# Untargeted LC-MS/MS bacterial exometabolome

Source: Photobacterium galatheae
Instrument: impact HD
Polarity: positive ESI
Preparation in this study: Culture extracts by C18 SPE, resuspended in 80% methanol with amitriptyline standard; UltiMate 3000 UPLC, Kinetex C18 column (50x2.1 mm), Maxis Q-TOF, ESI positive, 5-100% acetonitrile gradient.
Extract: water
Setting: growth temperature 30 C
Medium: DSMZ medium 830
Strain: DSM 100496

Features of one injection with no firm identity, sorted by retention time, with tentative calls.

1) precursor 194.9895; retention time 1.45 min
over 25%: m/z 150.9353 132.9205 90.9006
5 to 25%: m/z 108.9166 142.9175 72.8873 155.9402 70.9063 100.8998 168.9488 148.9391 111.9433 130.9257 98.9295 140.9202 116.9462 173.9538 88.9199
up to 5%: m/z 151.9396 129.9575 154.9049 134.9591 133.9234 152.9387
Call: Likely inorganic or metal-containing ion. (p = 0.80)

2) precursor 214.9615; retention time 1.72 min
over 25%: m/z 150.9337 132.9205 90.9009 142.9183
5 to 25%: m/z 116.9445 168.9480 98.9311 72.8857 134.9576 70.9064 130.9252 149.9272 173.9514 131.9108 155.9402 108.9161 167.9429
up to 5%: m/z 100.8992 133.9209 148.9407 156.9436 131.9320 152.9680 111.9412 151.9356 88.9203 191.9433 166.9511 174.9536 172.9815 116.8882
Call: Likely inorganic or metal-containing ion. (p = 0.80)

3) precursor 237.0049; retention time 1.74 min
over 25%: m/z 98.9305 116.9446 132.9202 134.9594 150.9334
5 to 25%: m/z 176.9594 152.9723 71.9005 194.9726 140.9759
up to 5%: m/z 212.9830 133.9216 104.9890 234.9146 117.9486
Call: Likely inorganic or metal-containing ion. (p = 0.80)

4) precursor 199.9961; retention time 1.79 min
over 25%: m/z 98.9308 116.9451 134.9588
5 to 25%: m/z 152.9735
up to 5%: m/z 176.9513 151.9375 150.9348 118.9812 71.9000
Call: Likely inorganic or metal-containing ion. (p = 0.80)

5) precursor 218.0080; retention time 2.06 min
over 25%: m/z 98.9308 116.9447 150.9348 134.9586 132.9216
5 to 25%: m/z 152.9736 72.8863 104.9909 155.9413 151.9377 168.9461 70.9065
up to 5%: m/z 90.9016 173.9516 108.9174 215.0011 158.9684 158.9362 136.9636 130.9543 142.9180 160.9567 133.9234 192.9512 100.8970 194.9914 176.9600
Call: Likely inorganic or metal-containing ion. (p = 0.80)

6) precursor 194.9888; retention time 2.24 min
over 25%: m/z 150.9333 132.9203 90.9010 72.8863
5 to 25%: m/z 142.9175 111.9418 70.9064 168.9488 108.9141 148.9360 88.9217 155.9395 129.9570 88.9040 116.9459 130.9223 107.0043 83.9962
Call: Likely inorganic or metal-containing ion. (p = 0.80)

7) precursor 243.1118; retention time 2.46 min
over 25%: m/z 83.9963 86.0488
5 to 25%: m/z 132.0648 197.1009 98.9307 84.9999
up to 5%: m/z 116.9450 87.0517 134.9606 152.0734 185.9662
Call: Tentative formulas, best first: C14H15N2O2+ 0.22. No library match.

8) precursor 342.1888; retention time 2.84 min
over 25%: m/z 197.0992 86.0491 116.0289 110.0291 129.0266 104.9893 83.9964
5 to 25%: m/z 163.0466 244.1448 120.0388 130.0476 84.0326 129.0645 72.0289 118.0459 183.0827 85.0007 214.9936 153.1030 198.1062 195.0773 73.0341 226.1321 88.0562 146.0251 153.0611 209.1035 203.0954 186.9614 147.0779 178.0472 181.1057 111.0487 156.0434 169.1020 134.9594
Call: Formula: undetermined. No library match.

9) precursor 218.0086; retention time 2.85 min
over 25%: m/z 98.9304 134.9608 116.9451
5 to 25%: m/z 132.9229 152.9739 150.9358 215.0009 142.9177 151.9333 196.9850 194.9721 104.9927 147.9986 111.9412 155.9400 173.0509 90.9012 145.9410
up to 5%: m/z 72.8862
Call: Likely inorganic or metal-containing ion. (p = 0.80)

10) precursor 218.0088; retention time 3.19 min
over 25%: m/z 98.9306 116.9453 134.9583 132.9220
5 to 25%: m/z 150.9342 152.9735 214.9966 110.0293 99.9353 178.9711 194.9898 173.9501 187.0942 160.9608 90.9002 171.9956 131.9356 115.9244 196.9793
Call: Likely inorganic or metal-containing ion. (p = 0.80)

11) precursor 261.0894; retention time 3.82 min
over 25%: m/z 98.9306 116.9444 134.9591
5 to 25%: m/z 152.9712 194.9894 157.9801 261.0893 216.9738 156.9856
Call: Likely inorganic or metal-containing ion. (p = 0.80)

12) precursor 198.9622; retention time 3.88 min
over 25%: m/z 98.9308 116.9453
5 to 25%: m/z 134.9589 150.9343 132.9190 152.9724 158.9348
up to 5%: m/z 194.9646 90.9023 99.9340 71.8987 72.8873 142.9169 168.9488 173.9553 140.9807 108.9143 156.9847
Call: Likely inorganic or metal-containing ion. (p = 0.80)

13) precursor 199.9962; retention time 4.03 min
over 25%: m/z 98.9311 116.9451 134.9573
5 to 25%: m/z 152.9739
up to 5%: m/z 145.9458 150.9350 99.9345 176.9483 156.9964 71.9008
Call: Likely inorganic or metal-containing ion. (p = 0.80)

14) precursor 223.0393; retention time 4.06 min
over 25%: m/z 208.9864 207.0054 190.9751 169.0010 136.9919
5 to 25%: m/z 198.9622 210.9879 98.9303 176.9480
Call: Probably not a sample metabolite as such: iron adduct ion, FeC5H15N2O4+. (p = 0.61)

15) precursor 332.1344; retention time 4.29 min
over 25%: m/z 149.0245 [C8H5O3+ (loss of C6H17NO5)] 104.9905
5 to 25%: m/z 150.0286
up to 5%: m/z 105.9936
Call: Best ion formula, uncertain: C14H22NO8+. (p = 0.51)
